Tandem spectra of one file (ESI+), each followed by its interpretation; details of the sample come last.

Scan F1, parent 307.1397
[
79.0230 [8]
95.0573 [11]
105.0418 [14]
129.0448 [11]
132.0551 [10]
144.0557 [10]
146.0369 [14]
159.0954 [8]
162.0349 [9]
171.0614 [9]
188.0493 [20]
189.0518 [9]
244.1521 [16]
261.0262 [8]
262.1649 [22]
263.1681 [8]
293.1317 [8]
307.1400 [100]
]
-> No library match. No confident formula. By mass alone: 132.0551 C7H6N3+, 129.0448 C8H5N2+. Retention 117 s.

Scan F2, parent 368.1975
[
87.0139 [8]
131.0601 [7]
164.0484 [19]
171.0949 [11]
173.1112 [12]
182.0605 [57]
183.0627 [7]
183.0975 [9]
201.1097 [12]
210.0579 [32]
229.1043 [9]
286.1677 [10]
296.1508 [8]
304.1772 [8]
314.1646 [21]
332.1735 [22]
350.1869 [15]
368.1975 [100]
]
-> Best ion formula, uncertain: C21H26N3O3+. Retention 132 s.

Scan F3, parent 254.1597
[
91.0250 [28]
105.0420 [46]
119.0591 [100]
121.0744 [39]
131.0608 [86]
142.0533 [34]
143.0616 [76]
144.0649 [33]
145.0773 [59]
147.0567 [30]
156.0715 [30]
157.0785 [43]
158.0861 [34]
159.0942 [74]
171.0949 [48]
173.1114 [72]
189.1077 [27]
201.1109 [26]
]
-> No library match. No confident formula. Retention 138 s.

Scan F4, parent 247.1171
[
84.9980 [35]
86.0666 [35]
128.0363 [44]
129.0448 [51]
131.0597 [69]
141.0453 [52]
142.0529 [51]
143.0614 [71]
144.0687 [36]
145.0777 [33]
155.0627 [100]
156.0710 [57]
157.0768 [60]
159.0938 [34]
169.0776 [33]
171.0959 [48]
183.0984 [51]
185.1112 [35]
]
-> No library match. No confident formula. By mass alone: 129.0448 C8H5N2+. Retention 126 s.

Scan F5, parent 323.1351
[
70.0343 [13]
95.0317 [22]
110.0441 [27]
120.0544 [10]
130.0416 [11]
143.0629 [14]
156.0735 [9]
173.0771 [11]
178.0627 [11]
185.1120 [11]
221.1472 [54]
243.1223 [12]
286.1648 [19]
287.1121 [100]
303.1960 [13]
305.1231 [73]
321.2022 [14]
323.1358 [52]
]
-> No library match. No confident formula. Mass differences fit H2O to 305.1231, 2 H2O to 287.1121, C8H13NO5 to 120.0544. Retention 135 s.

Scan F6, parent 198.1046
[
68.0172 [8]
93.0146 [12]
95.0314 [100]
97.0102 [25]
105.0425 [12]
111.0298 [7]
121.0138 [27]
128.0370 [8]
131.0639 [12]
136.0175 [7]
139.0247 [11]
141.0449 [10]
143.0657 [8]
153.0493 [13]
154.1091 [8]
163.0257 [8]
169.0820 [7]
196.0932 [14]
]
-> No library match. No confident formula. By mass alone: 141.0449 C9H5N2+. Retention 130 s.

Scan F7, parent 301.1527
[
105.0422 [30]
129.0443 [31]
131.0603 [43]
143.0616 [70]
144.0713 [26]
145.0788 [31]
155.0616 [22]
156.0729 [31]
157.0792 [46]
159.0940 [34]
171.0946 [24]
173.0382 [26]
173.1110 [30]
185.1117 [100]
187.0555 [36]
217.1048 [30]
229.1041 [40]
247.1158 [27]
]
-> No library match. No confident formula. By mass alone: 129.0443 C8H5N2+. Retention 138 s.

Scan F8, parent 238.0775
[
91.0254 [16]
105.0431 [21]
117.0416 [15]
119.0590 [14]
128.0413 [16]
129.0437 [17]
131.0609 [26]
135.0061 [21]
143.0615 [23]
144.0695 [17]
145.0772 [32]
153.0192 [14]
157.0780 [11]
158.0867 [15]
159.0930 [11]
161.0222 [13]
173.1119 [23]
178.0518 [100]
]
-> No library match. No confident formula. Retention 120 s.

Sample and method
Organism listed for the study: Several mushrooms species
MS platform: impact HD
Study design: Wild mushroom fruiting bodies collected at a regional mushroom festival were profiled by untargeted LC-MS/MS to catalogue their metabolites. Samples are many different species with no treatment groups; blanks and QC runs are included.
Sample metadata: setting: wild collected, mushroom festival, rural; extract: methanol; material: mushroom fruiting body tissue
Dataset: Mount Pisgah Mushrooms 2019 Samples
Accession: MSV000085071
